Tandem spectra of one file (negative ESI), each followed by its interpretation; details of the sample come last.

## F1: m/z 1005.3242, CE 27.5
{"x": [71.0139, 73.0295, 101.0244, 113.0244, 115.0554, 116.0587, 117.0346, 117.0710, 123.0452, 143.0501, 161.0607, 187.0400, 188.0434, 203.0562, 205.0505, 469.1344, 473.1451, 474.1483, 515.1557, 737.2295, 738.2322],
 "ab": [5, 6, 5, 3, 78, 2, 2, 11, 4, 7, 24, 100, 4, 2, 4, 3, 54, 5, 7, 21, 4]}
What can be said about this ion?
Tentatively CC(=O)OCC1OC(OC(CC(=O)OCc2ccc(OC3OC(CO)C(O)C(O)C3O)cc2)(Cc2ccccc2)C(=O)OCc2ccc(OC3OC(CO)C(O)C(O)C3O)cc2)C(OC(C)=O)C(O)C1O or a related isomer (C47H58O24, [M-H]-). (p = 0.51).
Peaks: 71.0139: C3H3O2-; 73.0295: C3H5O2-; 101.0244: C4H5O3-; 115.0554: C9H7-; 117.0710: C9H9-; 143.0501: C10H7O-; 161.0607: C10H9O2-; 187.0400: C11H7O3-; 205.0505: C11H9O4-; 473.1451: C24H25O10-; 515.1557: C26H27O11-; 737.2295: C34H41O18-
Possible structures for C47H58O24 [M-H]- (probability): CC(=O)OCC1OC(OC(CC(=O)OCc2ccc(OC3OC(CO)C(O)C(O)C3O)cc2)(Cc2ccccc2)C(=O)OCc2ccc(OC3OC(CO)C(O)C(O)C3O)cc2)C(OC(C)=O)C(O)C1O 35%; not listed 65%

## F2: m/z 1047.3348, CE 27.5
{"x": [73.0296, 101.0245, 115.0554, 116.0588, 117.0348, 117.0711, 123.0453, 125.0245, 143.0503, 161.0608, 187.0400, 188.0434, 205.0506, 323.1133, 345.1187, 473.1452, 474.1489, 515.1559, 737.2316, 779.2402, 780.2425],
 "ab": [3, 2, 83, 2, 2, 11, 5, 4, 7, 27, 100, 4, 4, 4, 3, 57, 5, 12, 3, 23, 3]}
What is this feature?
Tentatively CC(=O)OCC1OC(OC(CC(=O)OCc2ccc(OC3OC(CO)C(O)C(O)C3O)cc2)(Cc2ccccc2)C(=O)OCc2ccc(OC3OC(CO)C(O)C(O)C3O)cc2)C(OC(C)=O)C(O)C1OC(C)=O or a related isomer (C49H60O25, [M-H]-). (p = 0.51).
Peaks: 115.0554: C9H7-; 117.0711: C9H9-; 123.0453: C7H7O2-; 125.0245: C6H5O3-; 143.0503: C10H7O-; 161.0608: C10H9O2-; 187.0400: C11H7O3-; 205.0506: C11H9O4-; 473.1452: C24H25O10-; 515.1559: C26H27O11-; 779.2402: C36H43O19-

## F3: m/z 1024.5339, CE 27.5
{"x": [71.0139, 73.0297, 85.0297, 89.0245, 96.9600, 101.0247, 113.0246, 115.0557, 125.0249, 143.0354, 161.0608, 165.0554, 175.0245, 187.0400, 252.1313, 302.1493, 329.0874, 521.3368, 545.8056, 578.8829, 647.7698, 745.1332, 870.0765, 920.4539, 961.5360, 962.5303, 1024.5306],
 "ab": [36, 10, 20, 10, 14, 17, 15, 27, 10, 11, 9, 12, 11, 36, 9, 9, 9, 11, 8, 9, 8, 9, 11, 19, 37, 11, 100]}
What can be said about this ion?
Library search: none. No confident formula. Low-mass fragments fit 143.0354 C6H7O4-, 125.0249 C6H5O3-, 115.0557 C9H7-, 113.0246 C5H5O3-, 101.0247 C4H5O3-, 89.0245 C3H5O3-, 85.0297 C4H5O2-, 73.0297 C3H5O2-, 71.0139 C3H3O2-. Possible markers: 113.0246 (hexuronic acid or hexose fragment), 89.0245 (lactate).

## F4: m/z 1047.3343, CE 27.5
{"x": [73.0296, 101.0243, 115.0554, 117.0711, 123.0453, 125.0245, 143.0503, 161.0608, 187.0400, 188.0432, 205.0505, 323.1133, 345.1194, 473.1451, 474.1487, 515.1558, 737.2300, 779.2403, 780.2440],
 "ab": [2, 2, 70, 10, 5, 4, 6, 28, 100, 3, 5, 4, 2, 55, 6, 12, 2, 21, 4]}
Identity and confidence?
Tentatively CC(=O)OCC1OC(OC(CC(=O)OCc2ccc(OC3OC(CO)C(O)C(O)C3O)cc2)(Cc2ccccc2)C(=O)OCc2ccc(OC3OC(CO)C(O)C(O)C3O)cc2)C(OC(C)=O)C(O)C1OC(C)=O or a related isomer (C49H60O25, [M-H]-). Likely class: Organooxygen compounds. (p = 0.51).
Peaks: 115.0554: C9H7-; 117.0711: C9H9-; 123.0453: C7H7O2-; 143.0503: C10H7O-; 161.0608: C10H9O2-; 187.0400: C11H7O3-; 205.0505: C11H9O4-; 473.1451: C24H25O10-; 515.1558: C26H27O11-; 779.2403: C36H43O19-

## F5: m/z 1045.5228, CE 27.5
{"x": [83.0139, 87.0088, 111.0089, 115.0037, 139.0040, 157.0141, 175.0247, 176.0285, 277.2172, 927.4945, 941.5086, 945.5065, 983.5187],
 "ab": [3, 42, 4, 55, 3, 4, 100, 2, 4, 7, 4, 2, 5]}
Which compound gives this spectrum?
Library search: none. No confident formula. Low-mass fragments fit 115.0037 C4H3O4-, 87.0088 C3H3O3-.

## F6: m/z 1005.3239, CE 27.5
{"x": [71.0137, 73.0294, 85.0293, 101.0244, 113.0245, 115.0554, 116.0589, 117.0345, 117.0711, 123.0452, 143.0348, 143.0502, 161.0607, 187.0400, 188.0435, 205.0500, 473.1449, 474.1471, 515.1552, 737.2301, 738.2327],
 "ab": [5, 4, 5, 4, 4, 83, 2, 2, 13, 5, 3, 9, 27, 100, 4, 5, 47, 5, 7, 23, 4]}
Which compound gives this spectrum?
Tentatively CC(=O)OCC1OC(OC(CC(=O)OCc2ccc(OC3OC(CO)C(O)C(O)C3O)cc2)(Cc2ccccc2)C(=O)OCc2ccc(OC3OC(CO)C(O)C(O)C3O)cc2)C(OC(C)=O)C(O)C1O or a related isomer (C47H58O24, [M-H]-). Likely class: Organooxygen compounds. (p = 0.51).
Peaks: 71.0137: C3H3O2-; 73.0294: C3H5O2-; 85.0293: C4H5O2-; 101.0244: C4H5O3-; 115.0554: C9H7-; 117.0711: C9H9-; 123.0452: C7H7O2-; 143.0502: C10H7O-; 161.0607: C10H9O2-; 187.0400: C11H7O3-; 737.2301: C34H41O18-
Possible structures for C47H58O24 [M-H]- (probability): CC(=O)OCC1OC(OC(CC(=O)OCc2ccc(OC3OC(CO)C(O)C(O)C3O)cc2)(Cc2ccccc2)C(=O)OCc2ccc(OC3OC(CO)C(O)C(O)C3O)cc2)C(OC(C)=O)C(O)C1O 35%; not listed 65%

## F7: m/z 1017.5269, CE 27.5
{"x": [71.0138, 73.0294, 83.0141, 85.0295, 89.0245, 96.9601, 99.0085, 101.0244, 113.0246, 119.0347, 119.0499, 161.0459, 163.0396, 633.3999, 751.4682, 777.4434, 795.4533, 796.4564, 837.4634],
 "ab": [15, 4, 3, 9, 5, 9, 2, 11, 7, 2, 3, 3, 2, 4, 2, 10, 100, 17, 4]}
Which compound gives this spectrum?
[M+CH3COO]- of C48H78O19; probably 3-Glu(1-2)Glu-28-Glu Hederagenin (NMR), CC1(C)CCC2(C(=O)OC3OC(CO)C(O)C(O)C3O)CCC3(C)C(=CCC4C5(C)CCC(OC6OC(CO)C(O)C(O)C6OC6OC(CO)C(O)C(O)C6O)C(C)(CO)C5CCC43C)C2C1 or a near isomer. (p = 0.87).
Peaks: 71.0138: C3H3O2-; 85.0295: C4H5O2-; 89.0245: C3H5O3-; 101.0244: C4H5O3-; 113.0246: C5H5O3-; 777.4434: C42H65O13-; 795.4533: C42H67O14-
Possible structures for C48H78O19 [M+CH3COO]- (probability): 3-Glu(1-2)Glu-28-Glu Hederagenin (NMR), CC1(C)CCC2(C(=O)OC3OC(CO)C(O)C(O)C3O)CCC3(C)C(=CCC4C5(C)CCC(OC6OC(CO)C(O)C(O)C6OC6OC(CO)C(O)C(O)C6O)C(C)(CO)C5CCC43C)C2C1 35%; CC1(C)CCC2(C(=O)OC3OC(CO)C(O)C(O)C3O)CCC3(C)C(=CCC4C5(C)CCC(OC6OC(CO)C(O)C(OC7OC(CO)C(O)C(O)C7O)C6O)C(C)(CO)C5CCC43C)C2C1 7%; not listed 58%

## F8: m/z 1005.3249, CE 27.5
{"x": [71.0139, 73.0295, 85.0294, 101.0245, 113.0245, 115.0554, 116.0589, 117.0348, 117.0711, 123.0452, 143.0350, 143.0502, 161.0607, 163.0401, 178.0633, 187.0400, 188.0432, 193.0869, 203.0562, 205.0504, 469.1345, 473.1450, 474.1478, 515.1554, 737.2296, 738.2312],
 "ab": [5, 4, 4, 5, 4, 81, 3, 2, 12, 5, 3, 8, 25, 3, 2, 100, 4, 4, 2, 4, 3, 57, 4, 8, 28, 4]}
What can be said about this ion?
Tentatively CC(=O)OCC1OC(OC(CC(=O)OCc2ccc(OC3OC(CO)C(O)C(O)C3O)cc2)(Cc2ccccc2)C(=O)OCc2ccc(OC3OC(CO)C(O)C(O)C3O)cc2)C(OC(C)=O)C(O)C1O or a related isomer (C47H58O24, [M-H]-). (p = 0.51).
Peaks: 71.0139: C3H3O2-; 73.0295: C3H5O2-; 101.0245: C4H5O3-; 113.0245: C5H5O3-; 115.0554: C9H7-; 117.0711: C9H9-; 123.0452: C7H7O2-; 143.0502: C10H7O-; 161.0607: C10H9O2-; 187.0400: C11H7O3-; 205.0504: C11H9O4-; 737.2296: C34H41O18-
Possible structures for C47H58O24 [M-H]- (probability): CC(=O)OCC1OC(OC(CC(=O)OCc2ccc(OC3OC(CO)C(O)C(O)C3O)cc2)(Cc2ccccc2)C(=O)OCc2ccc(OC3OC(CO)C(O)C(O)C3O)cc2)C(OC(C)=O)C(O)C1O 35%; not listed 65%

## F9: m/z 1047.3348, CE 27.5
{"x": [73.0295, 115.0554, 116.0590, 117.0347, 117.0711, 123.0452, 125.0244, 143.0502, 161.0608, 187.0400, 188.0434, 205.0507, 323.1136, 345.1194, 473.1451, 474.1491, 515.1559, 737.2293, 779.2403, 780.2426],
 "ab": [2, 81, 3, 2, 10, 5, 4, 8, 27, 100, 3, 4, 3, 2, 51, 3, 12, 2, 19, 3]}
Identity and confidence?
Tentatively CC(=O)OCC1OC(OC(CC(=O)OCc2ccc(OC3OC(CO)C(O)C(O)C3O)cc2)(Cc2ccccc2)C(=O)OCc2ccc(OC3OC(CO)C(O)C(O)C3O)cc2)C(OC(C)=O)C(O)C1OC(C)=O or a related isomer (C49H60O25, [M-H]-). (p = 0.51).
Peaks: 115.0554: C9H7-; 117.0711: C9H9-; 123.0452: C7H7O2-; 143.0502: C10H7O-; 161.0608: C10H9O2-; 187.0400: C11H7O3-; 205.0507: C11H9O4-; 473.1451: C24H25O10-; 515.1559: C26H27O11-; 779.2403: C36H43O19-

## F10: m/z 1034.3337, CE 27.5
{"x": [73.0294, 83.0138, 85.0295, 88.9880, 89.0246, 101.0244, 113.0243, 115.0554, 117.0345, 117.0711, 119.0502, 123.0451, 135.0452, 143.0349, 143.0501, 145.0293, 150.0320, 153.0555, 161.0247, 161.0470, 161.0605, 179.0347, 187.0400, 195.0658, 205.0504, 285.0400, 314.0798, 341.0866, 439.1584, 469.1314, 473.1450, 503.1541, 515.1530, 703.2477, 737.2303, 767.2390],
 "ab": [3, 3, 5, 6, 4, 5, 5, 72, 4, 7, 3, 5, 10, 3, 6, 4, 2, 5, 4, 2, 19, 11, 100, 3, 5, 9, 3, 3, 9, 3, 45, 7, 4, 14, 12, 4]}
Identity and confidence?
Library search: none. No confident formula. Low-mass fragments fit 117.0711 C9H9-, 115.0554 C9H7-, 85.0295 C4H5O2-.

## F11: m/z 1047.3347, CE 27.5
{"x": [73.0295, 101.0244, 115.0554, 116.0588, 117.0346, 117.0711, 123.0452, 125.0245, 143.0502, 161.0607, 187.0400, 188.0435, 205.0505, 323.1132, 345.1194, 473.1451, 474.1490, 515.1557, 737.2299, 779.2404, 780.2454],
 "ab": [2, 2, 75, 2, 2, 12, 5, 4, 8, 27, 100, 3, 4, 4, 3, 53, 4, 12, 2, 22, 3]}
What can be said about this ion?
Tentatively CC(=O)OCC1OC(OC(CC(=O)OCc2ccc(OC3OC(CO)C(O)C(O)C3O)cc2)(Cc2ccccc2)C(=O)OCc2ccc(OC3OC(CO)C(O)C(O)C3O)cc2)C(OC(C)=O)C(O)C1OC(C)=O or a related isomer (C49H60O25, [M-H]-). (p = 0.51).
Peaks: 115.0554: C9H7-; 117.0711: C9H9-; 123.0452: C7H7O2-; 143.0502: C10H7O-; 161.0607: C10H9O2-; 187.0400: C11H7O3-; 205.0505: C11H9O4-; 473.1451: C24H25O10-; 515.1557: C26H27O11-; 779.2404: C36H43O19-

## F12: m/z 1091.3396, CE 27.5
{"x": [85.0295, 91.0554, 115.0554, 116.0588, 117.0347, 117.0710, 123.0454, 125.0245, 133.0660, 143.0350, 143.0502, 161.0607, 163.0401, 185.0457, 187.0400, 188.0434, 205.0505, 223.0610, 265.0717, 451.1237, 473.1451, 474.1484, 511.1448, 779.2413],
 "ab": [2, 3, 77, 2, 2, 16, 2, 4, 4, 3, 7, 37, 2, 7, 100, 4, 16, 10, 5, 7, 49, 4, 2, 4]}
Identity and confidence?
Ion C54H59O24-, likely [M-H]- of C54H60O24; structure open. (p = 0.78).
Peaks: 115.0554: C9H7-; 117.0710: C9H9-; 143.0502: C10H7O-; 161.0607: C10H9O2-; 185.0457: C8H9O5-; 187.0400: C11H7O3-; 205.0505: C11H9O4-; 223.0610: C11H11O5-; 265.0717: C13H13O6-; 473.1451: C24H25O10-; 779.2413: C36H43O19-

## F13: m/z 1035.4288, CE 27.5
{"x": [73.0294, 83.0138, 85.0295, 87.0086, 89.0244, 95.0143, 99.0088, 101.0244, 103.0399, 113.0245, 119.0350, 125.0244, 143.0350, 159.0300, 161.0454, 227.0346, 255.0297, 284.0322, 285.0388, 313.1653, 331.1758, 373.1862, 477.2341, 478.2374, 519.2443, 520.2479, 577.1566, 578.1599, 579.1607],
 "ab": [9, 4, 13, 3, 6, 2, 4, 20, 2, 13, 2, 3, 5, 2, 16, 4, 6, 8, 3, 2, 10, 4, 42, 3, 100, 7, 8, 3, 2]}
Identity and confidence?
Ion formula probably C47H71O25-. (p = 0.83).
Peaks: 73.0294: C3H5O2-; 83.0138: C4H3O2-; 85.0295: C4H5O2-; 89.0244: C3H5O3-; 99.0088: C4H3O3-; 101.0244: C4H5O3-; 113.0245: C5H5O3-; 143.0350: C6H7O4-; 161.0454: C6H9O5-; 477.2341: C22H37O11-; 577.1566: C27H29O14-

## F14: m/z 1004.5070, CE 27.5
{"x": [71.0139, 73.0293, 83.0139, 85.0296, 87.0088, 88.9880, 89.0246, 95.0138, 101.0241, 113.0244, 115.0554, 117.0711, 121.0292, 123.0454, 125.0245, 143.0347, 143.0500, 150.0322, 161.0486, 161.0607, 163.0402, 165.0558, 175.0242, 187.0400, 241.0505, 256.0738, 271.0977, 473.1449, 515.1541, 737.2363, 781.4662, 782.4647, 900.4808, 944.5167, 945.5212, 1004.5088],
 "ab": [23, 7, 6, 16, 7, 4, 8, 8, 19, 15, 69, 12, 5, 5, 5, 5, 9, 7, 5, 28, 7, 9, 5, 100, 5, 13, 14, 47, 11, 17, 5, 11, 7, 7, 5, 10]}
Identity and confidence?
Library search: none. No confident formula. Low-mass fragments fit 125.0245 C6H5O3-, 117.0711 C9H9-, 115.0554 C9H7-, 113.0244 C5H5O3-, 95.0138 C5H3O2-, 89.0246 C3H5O3-, 87.0088 C3H3O3-, 85.0296 C4H5O2-, 83.0139 C4H3O2-, 73.0293 C3H5O2-, 71.0139 C3H3O2-. Possible markers: 113.0244 (hexuronic acid or hexose fragment).

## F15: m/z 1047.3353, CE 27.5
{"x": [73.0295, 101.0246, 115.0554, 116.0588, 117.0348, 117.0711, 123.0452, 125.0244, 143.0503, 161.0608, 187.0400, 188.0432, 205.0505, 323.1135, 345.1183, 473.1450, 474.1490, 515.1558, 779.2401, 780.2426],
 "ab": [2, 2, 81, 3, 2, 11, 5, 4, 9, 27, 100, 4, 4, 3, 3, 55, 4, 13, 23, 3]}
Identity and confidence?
Tentatively CC(=O)OCC1OC(OC(CC(=O)OCc2ccc(OC3OC(CO)C(O)C(O)C3O)cc2)(Cc2ccccc2)C(=O)OCc2ccc(OC3OC(CO)C(O)C(O)C3O)cc2)C(OC(C)=O)C(O)C1OC(C)=O or a related isomer (C49H60O25, [M-H]-). Likely class: Organooxygen compounds. (p = 0.51).
Peaks: 115.0554: C9H7-; 117.0711: C9H9-; 123.0452: C7H7O2-; 143.0503: C10H7O-; 161.0608: C10H9O2-; 187.0400: C11H7O3-; 205.0505: C11H9O4-; 515.1558: C26H27O11-; 779.2401: C36H43O19-

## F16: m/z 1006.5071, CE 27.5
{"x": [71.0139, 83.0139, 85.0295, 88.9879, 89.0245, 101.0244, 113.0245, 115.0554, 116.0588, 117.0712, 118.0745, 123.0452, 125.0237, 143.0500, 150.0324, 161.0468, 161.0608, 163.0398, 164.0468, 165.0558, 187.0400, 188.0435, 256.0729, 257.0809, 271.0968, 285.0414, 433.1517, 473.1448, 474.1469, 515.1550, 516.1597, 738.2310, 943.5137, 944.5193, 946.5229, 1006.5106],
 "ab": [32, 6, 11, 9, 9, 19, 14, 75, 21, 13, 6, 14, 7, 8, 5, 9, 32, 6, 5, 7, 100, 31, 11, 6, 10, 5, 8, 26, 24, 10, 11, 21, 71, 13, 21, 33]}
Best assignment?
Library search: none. No confident formula. Low-mass fragments fit 123.0452 C7H7O2-, 117.0712 C9H9-, 115.0554 C9H7-, 113.0245 C5H5O3-, 101.0244 C4H5O3-, 89.0245 C3H5O3-, 85.0295 C4H5O2-, 83.0139 C4H3O2-, 71.0139 C3H3O2-.

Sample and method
Source given for the study: Arundina graminifolia
Mass spectrometer: Q Exactive
Study: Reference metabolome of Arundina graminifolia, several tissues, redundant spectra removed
